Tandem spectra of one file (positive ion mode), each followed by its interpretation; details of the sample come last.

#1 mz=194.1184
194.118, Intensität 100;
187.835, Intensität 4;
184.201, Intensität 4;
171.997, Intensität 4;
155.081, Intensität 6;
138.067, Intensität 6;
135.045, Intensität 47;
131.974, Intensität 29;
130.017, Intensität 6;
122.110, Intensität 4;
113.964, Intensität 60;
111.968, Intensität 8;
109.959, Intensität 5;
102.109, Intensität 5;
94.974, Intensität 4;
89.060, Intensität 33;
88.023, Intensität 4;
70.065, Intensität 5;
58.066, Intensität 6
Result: Tentative composition C11H16NO2+. Elutes at 0.2 min.

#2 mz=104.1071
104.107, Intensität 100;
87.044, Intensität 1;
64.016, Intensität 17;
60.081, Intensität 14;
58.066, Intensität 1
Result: Tentative composition C5H14NO+. The call may need more than this one scan. Elutes at 0.5 min.

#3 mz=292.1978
214.007, Intensität 4;
192.025, Intensität 3;
178.009, Intensität 2;
177.025, Intensität 13;
176.123, Intensität 4;
175.119, Intensität 57 <C6H15N4O2+>;
164.930, Intensität 8;
147.113, Intensität 4;
119.090, Intensität 8;
118.086, Intensität 100 <C5H12NO2+>;
116.071, Intensität 3;
82.945, Intensität 3;
80.948, Intensität 15;
70.065, Intensität 3;
60.056, Intensität 6
Result: Tentative composition C11H26N5O4+. Another ion of the same compound would help confirm this. Confidence 0.69. Elutes at 0.5 min.

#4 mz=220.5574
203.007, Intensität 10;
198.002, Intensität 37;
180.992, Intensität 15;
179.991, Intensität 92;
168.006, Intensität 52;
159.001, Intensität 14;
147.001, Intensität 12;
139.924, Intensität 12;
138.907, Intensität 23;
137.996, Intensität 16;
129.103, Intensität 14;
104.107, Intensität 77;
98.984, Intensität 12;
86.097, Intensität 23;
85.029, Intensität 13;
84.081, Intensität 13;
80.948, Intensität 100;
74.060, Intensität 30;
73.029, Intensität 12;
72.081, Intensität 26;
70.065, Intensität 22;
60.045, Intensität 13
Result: Not annotated. Elutes at 0.6 min.

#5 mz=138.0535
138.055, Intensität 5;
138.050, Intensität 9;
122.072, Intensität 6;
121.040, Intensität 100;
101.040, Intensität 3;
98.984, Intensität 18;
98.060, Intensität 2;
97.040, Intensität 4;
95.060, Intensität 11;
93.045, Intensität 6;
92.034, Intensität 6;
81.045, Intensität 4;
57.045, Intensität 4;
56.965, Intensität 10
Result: Low-mass fragments fit 93.045 C5H5N2+. Elutes at 0.7 min.

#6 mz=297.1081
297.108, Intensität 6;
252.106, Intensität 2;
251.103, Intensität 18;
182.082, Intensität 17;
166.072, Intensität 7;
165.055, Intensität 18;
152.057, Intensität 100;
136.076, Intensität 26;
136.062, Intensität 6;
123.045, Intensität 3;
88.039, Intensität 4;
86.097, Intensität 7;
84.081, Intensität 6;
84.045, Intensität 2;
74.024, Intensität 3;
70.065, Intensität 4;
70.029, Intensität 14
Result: Tentative composition C13H17N2O6+. Elutes at 1.1 min.

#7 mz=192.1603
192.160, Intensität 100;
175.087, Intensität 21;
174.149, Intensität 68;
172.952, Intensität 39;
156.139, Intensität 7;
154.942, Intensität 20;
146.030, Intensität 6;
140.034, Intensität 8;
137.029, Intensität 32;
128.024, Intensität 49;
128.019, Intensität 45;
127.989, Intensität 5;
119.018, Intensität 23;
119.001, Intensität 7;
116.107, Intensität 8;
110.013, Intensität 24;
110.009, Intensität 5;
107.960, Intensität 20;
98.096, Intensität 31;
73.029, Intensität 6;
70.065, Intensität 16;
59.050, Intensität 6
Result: C9H22NO3+; most likely C9H21NO3 as [M+H]+. No structure assigned. Some main peaks are unassigned, so the spectrum may be mixed. Elutes at 1.3 min.

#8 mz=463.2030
278.100, Intensität 5 <C9H16N3O7+>;
249.085, Intensität 9;
248.891, Intensität 5;
245.077, Intensität 34 <C9H13N2O6+>;
231.061, Intensität 10 <C8H11N2O6+>;
229.117, Intensität 5;
217.082, Intensität 19 <C8H13N2O5+>;
213.797, Intensität 6;
201.124, Intensität 8 <C9H17N2O3+>;
185.057, Intensität 6 <C7H9N2O4+>;
158.045, Intensität 7 <C6H8NO4+>;
106.050, Intensität 4 <C3H8NO3+>;
102.055, Intensität 4 <C4H8NO2+>;
97.024, Intensität 4;
96.933, Intensität 4;
86.097, Intensität 100 <C5H12N+>;
73.887, Intensität 4;
72.081, Intensität 7 <C4H10N+>
Result: C18H31N4O10+; most likely C18H30N4O10 as [M+H]+. No structure assigned. Class: Polypeptides. A better scan would help confirm this. Confidence 0.91. Elutes at 1.3 min.

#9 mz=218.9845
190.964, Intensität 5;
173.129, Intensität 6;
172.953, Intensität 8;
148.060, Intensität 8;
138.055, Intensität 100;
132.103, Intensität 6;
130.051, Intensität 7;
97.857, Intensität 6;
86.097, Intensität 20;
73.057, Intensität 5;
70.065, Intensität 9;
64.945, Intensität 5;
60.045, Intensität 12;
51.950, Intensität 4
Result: No confident match or formula. Elutes at 1.7 min.

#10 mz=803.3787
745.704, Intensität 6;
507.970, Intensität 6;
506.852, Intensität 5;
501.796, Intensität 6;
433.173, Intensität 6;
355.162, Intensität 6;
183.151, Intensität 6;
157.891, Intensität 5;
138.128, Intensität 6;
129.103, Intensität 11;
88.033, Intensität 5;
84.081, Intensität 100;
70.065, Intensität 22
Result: Low-mass fragments fit 138.128 C9H16N+, 129.103 C6H13N2O+, 84.081 C5H10N+, 70.065 C4H8N+. Possible markers: 84.081 (lysine or pipecolate immonium), 70.065 (proline immonium). Elutes at 1.7 min.

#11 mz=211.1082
211.109, Intensität 8 <precursor>;
195.123, Intensität 3;
183.150, Intensität 3;
171.113, Intensität 100;
170.985, Intensität 9;
170.101, Intensität 3;
169.098, Intensität 4 <C8H13N2O2+ (C2H2O lost)>;
147.990, Intensität 3;
147.970, Intensität 8;
143.997, Intensität 8;
143.118, Intensität 18;
141.103, Intensität 34 <C7H13N2O+ (C3H2O2 lost)>;
126.092, Intensität 9 <C7H12NO+ (C3H3NO2 lost)>;
113.108, Intensität 3;
98.097, Intensität 3;
89.060, Intensität 3;
88.953, Intensität 8;
86.097, Intensität 10 <C5H12N+>;
85.040, Intensität 3;
84.960, Intensität 12;
72.081, Intensität 28 <C4H10N+>;
70.065, Intensität 15 <C4H8N+>
Result: Tentative composition C10H15N2O3+. Another ion of the same compound would help confirm this. Confidence 0.76. Elutes at 1.9 min.

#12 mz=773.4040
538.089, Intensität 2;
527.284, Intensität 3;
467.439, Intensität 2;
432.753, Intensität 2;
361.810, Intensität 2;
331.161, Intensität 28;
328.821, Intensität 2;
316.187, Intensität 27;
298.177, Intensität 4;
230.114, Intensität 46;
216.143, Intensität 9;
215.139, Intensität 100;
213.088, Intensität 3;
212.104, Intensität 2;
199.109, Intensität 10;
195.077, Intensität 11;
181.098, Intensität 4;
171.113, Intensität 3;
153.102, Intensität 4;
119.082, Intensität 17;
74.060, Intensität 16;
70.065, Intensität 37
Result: Low-mass fragments fit 119.082 C4H11N2O2+, 74.060 C3H8NO+, 70.065 C4H8N+. Possible markers: 70.065 (proline immonium). Elutes at 2.2 min.

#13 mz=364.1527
271.957, Intensität 3;
265.085, Intensität 28 <C9H17N2O5S+ (C5H9NO lost)>;
245.149, Intensität 5 <C11H21N2O4+>;
215.103, Intensität 34 <C9H15N2O4+>;
187.108, Intensität 21 <C8H15N2O3+>;
177.796, Intensität 3;
171.077, Intensität 5 <C7H11N2O3+>;
169.097, Intensität 20 <C8H13N2O2+>;
150.058, Intensität 36 <C5H12NO2S+>;
133.032, Intensität 5 <C5H9O2S+>;
129.103, Intensität 7 <C6H13N2O+>;
128.107, Intensität 7 <C7H14NO+>;
110.072, Intensität 8 <C5H8N3+>;
106.853, Intensität 3;
104.053, Intensität 15 <C4H10NS+>;
86.097, Intensität 23 <C5H12N+>;
86.060, Intensität 4 <C4H8NO+>;
84.081, Intensität 5 <C5H10N+>;
73.084, Intensität 6;
72.081, Intensität 100 <C4H10N+>;
70.065, Intensität 25 <C4H8N+>;
56.050, Intensität 5 <C3H6N+>
Result: [M+H]+ of C14H25N3O6S; a weak lead is Val-Asp-Met, CSCCC(NC(=O)C(CC(=O)O)NC(=O)C(N)C(C)C)C(=O)O or something close to it. Confidence 0.57. Elutes at 2.3 min.
Candidates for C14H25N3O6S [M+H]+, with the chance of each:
  Val-Asp-Met, CSCCC(NC(=O)C(CC(=O)O)NC(=O)C(N)C(C)C)C(=O)O 57%
  not listed 43%

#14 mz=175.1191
175.119, Intensität 100 <precursor>;
158.093, Intensität 8 <C6H12N3O2+ (NH3 lost)>;
158.003, Intensität 23;
157.076, Intensität 9;
148.019, Intensität 7;
146.935, Intensität 6;
130.098, Intensität 28 <C5H12N3O+ (CH3NO lost)>;
130.033, Intensität 22;
125.003, Intensität 60;
116.071, Intensität 58 <C5H10NO2+ (CH5N3 lost)>;
116.034, Intensität 11;
106.992, Intensität 20;
97.008, Intensität 11;
88.039, Intensität 9 <C3H6NO2+ (C3H9N3 lost)>;
88.021, Intensität 7;
86.097, Intensität 10 <C5H12N+ (CH3N3O2 lost)>;
78.005, Intensität 5;
70.065, Intensität 74 <C4H8N+>;
60.056, Intensität 45;
56.965, Intensität 5
Result: Likely Arginine, NC(N)=NCCCC(N)C(=O)O (C6H14N4O2, [M+H]+). Confidence 0.89. Elutes at 2.4 min.
Candidates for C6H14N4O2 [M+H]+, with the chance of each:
  Arginine, NC(N)=NCCCC(N)C(=O)O 89%
  not listed 11%

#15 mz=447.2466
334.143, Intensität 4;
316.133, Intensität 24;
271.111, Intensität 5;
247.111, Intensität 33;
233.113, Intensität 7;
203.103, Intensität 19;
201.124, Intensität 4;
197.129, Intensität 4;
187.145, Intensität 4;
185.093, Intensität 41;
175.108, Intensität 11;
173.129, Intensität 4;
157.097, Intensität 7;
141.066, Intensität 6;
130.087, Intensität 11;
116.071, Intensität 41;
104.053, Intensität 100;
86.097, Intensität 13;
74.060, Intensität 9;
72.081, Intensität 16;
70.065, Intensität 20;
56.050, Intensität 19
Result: Low-mass fragments fit 157.097 C7H13N2O2+, 141.066 C6H9N2O2+, 130.087 C6H12NO2+, 116.071 C5H10NO2+, 86.097 C5H12N+, 74.060 C3H8NO+, 72.081 C4H10N+, 70.065 C4H8N+, 56.050 C3H6N+. Possible markers: 70.065 (proline immonium). Elutes at 2.7 min.

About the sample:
Species: Staphylococcus aureus
Acquired on: Q Exactive
Preparation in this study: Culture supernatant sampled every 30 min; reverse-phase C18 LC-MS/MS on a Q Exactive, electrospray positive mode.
Study design: Exometabolomics of Staphylococcus aureus USA300 grown in two media, RPMI with 10% LB and cation-adjusted Mueller-Hinton broth.
Sample metadata: method: C18 reverse phase, positive ESI, Q Exactive; strain: USA300; material: culture supernatant; medium: RPMI + 10% LB; time: 150 min
Title: U01 Staphylococcus Aureus USA300 Orbitrap Tandem MS
Keywords: RPMI, CA-MHB, Exometabolomics
Repository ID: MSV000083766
